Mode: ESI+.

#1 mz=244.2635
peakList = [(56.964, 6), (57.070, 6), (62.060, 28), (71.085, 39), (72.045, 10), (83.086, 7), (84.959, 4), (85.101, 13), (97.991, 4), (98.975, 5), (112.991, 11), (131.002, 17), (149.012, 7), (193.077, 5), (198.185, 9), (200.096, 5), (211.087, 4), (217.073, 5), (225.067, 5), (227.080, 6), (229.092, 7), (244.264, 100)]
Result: Ion formula C15H34NO+; adduct and structure open. Retention time: 16.6 min.

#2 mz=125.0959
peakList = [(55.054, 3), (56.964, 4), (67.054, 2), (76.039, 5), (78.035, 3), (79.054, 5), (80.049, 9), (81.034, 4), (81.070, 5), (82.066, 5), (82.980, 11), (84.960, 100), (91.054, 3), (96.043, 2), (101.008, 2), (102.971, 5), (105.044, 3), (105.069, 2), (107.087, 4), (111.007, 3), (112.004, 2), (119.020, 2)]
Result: Best ion formula, uncertain: C8H13O+. May be an in-source fragment. Some main peaks are unassigned, so the spectrum may be mixed. Retention time: 16.7 min.

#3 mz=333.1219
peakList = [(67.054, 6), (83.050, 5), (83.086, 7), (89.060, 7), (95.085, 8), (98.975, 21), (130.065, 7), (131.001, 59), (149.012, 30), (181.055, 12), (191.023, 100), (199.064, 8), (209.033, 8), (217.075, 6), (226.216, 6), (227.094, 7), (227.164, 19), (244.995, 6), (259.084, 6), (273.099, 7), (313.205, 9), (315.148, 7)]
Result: Fragments with one fitting formula: 130.065 C9H8N+, 89.060 C4H9O2+, 83.086 C6H11+, 83.050 C5H7O+, 67.054 C5H7+. Retention time: 16.7 min.

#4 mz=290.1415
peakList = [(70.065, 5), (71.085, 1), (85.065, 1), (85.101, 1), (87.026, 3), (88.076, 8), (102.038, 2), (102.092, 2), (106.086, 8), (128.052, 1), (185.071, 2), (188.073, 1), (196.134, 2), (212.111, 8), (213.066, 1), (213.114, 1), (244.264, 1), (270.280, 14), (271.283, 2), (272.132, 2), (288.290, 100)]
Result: Best ion formula, uncertain: C16H21ClN3+. The call may need more than this one scan. Some main peaks are unassigned, so the spectrum may be mixed. Retention time: 16.8 min.

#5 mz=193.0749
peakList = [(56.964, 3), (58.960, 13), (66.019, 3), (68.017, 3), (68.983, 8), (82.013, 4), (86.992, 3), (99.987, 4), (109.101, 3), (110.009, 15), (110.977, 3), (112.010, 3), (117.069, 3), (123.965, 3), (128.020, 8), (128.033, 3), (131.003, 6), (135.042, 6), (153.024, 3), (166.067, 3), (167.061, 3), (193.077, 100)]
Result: Unknown. Retention time: 16.9 min.

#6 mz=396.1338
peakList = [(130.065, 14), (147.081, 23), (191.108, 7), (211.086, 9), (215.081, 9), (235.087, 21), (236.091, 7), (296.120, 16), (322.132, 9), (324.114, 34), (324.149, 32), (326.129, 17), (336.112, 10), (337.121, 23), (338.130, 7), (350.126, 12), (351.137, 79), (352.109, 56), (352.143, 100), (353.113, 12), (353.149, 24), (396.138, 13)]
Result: Fragments with one fitting formula: 130.065 C9H8N+. Retention time: 16.9 min.

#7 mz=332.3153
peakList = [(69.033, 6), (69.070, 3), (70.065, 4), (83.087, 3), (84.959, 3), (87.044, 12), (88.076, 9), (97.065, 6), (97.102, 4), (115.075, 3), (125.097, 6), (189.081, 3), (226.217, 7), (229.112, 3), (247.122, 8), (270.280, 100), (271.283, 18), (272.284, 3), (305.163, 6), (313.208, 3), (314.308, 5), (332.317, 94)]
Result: Likely formula C19H41NO3 ([M+H]+, ion C19H42NO3+). Retention time: 17.0 min.
Candidates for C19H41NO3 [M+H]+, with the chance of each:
CCCCCCCCCCCCCN(CCO)CCOCCO (in silico) 16%
other 84%
Peak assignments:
m/z 332.317 C19H42NO3+ precursor
m/z 270.280 C17H36NO+
m/z 125.097 C8H13O+
m/z 97.065 C6H9O+
m/z 88.076 C4H10NO+
m/z 87.044 C4H7O2+
m/z 69.033 C4H5O+

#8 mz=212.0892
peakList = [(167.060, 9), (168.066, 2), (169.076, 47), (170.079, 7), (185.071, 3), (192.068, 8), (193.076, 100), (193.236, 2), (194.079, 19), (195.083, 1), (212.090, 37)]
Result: Likely calcium adduct ion: CaC10H20S+. Retention time: 17.2 min.

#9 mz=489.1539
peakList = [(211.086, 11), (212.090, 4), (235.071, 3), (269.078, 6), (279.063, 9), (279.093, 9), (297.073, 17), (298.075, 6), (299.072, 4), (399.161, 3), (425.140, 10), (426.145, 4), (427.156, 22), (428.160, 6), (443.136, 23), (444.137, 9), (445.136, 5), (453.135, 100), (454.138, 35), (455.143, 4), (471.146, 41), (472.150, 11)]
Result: Losses from the precursor: H2O to 471.146, 2 H2O to 453.135. Retention time: 17.3 min.

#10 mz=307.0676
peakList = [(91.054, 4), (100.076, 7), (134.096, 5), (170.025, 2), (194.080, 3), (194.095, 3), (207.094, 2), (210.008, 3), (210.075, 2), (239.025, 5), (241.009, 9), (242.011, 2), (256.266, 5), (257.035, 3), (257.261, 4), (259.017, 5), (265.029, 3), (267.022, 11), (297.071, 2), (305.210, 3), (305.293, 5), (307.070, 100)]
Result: Fragments with one fitting formula: 91.054 C7H7+. Commonly read as 91.054 (benzyl or tropylium), though other structures fit. Retention time: 17.3 min.

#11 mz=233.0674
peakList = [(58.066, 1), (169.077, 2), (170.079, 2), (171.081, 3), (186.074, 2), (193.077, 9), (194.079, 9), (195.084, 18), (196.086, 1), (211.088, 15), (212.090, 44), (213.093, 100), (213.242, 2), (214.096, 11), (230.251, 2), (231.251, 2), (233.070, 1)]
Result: Ion formula C13H10N2NaO+; adduct and structure open. Another ion of the same compound would help confirm this. Some main peaks are unassigned, so the spectrum may be mixed. Retention time: 17.3 min.

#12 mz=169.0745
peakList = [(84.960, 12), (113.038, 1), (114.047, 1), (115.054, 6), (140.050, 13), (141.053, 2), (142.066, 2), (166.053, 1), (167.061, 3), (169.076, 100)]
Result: Likely formula C11H8N2 ([M+H]+, ion C11H9N2+). Retention time: 17.4 min.
Peak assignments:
m/z 169.076 C11H9N2+ precursor
m/z 142.066 C10H8N+
m/z 140.050 C10H6N+
m/z 115.054 C9H7+
m/z 113.038 C9H5+

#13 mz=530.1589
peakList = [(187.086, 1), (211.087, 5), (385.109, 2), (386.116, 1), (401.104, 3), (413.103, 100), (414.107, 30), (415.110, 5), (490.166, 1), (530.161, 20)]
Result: Candidate ion formulas, none certain: C25H28N3O8S+ (100% of fragment height). Retention time: 17.4 min.

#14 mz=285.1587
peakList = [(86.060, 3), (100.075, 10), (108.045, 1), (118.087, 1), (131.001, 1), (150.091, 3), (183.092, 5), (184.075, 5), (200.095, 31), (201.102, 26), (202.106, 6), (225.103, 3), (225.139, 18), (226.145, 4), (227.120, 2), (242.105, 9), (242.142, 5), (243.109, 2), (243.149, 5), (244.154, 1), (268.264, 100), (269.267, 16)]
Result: Ion formula C17H21N2O2+; adduct and structure open. A better scan would help confirm this. Some main peaks are unassigned, so the spectrum may be mixed. Retention time: 17.5 min.

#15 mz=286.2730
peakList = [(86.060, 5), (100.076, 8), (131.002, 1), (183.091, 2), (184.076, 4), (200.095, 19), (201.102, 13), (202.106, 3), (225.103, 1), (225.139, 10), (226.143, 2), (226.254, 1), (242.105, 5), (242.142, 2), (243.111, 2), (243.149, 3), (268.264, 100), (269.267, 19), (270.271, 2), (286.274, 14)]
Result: Likely formula C17H35NO2 ([M+H]+, ion C17H36NO2+). A better scan would help confirm this. Retention time: 17.5 min.
Peak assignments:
m/z 268.264 C17H34NO+
m/z 100.076 C5H10NO+
m/z 86.060 C4H8NO+

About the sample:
Organism: Pseudomonas fluorescens
MS platform: maXis
Preparation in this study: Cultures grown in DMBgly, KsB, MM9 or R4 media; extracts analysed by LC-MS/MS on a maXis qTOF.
Medium: DMBgly
Strain: Pf0-1 LK194 Gac+
Title: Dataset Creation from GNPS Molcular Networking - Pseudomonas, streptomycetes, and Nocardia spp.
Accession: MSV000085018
